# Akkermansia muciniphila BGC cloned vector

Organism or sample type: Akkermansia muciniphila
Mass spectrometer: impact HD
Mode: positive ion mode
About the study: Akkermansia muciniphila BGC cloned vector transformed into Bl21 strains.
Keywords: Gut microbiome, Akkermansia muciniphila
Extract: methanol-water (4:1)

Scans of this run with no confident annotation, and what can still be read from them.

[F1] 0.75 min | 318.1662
strong (>30%): 86.0972 [C5H12N+]
medium (5-30%): 84.0838 88.0421 120.0818 [C8H10N+] 124.0393 [C6H6NO2+] 145.0613 [C5H9N2O3+] 170.0455 [C7H8NO4+] 173.1307 183.1120 201.1225 205.0807
weak (<5%): 129.1008 159.0797 187.0718 [C7H11N2O4+] 229.1245
-> Tentatively Ile-Asp-Ala, CCC(C)C(N)C(=O)NC(CC(=O)O)C(=O)NC(C)C(=O)O or a related isomer (C13H23N3O6, [M+H]+). Likely class: Polypeptides.
Ranked candidates for C13H23N3O6 [M+H]+: 43% Ile-Asp-Ala, CCC(C)C(N)C(=O)NC(CC(=O)O)C(=O)NC(C)C(=O)O | 9% Leu-Asp-Ala, CC(C)CC(N)C(=O)NC(CC(=O)O)C(=O)NC(C)C(=O)O | 48% not listed

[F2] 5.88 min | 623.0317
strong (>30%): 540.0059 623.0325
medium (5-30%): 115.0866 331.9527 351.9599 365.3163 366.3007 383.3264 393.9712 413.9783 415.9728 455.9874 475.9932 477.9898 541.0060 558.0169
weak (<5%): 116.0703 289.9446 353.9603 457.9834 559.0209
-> Small ions: 116.0703 C5H10NO2+, 115.0866 C5H11N2O+.

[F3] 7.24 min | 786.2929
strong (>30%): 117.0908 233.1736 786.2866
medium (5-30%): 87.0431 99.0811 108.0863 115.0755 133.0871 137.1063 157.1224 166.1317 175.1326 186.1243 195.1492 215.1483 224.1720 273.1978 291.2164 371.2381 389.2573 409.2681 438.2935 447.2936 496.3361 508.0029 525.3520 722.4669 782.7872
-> Small ions: 133.0871 C6H13O3+, 99.0811 C6H11O+. Possible markers: 133.0871 (polyethylene glycol unit).
